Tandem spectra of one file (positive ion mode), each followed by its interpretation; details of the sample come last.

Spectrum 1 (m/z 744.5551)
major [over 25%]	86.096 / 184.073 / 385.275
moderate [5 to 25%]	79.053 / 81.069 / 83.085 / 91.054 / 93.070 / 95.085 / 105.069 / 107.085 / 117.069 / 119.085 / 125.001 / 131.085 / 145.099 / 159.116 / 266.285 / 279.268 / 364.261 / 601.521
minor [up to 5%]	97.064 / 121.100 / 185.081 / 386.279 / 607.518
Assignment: Tentative composition C41H79NO8P+. Class: Glycerophospholipids. Estimated probability 0.74. Retention 331 s.
Fragment ions: m/z 607.518 C38H72O3P+; m/z 601.521 C39H69O4+; m/z 279.268 C19H35O+; m/z 266.285 C18H36N+; m/z 159.116 C12H15+; m/z 131.085 C10H11+; m/z 121.100 C9H13+; m/z 119.085 C9H11+; m/z 117.069 C9H9+; m/z 107.085 C8H11+; m/z 105.069 C8H9+; m/z 97.064 C6H9O+; m/z 95.085 C7H11+; m/z 93.070 C7H9+; m/z 91.054 C7H7+; m/z 86.096 C5H12N+; m/z 83.085 C6H11+; m/z 81.069 C6H9+; m/z 79.053 C6H7+

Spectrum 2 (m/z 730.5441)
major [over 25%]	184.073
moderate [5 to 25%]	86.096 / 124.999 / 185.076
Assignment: C40H77NO8P+; most likely C40H76NO8P as [M+H]+. No structure assigned. A better scan would help confirm this. Estimated probability 0.80. Retention 306 s.
Fragment ions: m/z 86.096 C5H12N+

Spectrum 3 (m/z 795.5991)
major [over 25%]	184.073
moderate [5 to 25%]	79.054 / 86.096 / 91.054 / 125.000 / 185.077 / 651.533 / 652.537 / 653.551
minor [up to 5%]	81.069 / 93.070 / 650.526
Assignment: Likely the lipid SM 40:5;O3 (C45H83N2O7P, [M+H]+). Estimated probability 0.73. Retention 361 s.
Fragment ions: m/z 652.537 C39H75NO4P+; m/z 650.526 C39H73NO4P+; m/z 93.070 C7H9+; m/z 91.054 C7H7+; m/z 86.096 C5H12N+; m/z 81.069 C6H9+; m/z 79.054 C6H7+

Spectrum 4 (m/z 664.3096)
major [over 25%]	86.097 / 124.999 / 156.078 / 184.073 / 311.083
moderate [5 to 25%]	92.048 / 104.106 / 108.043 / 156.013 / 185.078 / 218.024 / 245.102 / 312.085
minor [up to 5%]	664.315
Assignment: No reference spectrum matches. Ranked ion formulas (unconfirmed): C35H47NNaO10+ (95% of fragment height). Fragments with one fitting formula: 104.106 C5H14NO+, 86.097 C5H12N+. Retention 147 s.

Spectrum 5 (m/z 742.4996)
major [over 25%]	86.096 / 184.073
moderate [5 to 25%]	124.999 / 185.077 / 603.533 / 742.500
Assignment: A weak lead: PC 32:4;O, C40H72NO9P, [M+H]+. Estimated probability 0.53. Retention 256 s.
Fragment ions: m/z 742.500 C40H73NO9P+ precursor; m/z 603.533 C39H71O4+; m/z 86.096 C5H12N+

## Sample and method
Source: Mus musculus
Acquired on: maXis
Health: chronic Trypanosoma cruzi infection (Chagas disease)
Material: heart tissue
Dataset: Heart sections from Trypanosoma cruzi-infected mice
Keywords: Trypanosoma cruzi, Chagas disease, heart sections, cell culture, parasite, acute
